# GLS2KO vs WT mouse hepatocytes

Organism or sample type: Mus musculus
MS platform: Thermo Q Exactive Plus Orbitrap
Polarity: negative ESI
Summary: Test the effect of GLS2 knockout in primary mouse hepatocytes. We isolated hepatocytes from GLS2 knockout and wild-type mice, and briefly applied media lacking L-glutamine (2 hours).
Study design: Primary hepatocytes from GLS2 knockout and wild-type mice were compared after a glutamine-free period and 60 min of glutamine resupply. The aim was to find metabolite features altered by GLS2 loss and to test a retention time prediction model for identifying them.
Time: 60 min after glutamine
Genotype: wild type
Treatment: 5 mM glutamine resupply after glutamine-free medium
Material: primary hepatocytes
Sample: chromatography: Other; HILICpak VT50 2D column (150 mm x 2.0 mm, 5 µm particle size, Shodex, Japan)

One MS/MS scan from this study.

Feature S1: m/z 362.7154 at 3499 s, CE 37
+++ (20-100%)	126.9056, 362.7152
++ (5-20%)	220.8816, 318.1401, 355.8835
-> Likely inorganic or metal-containing ion.
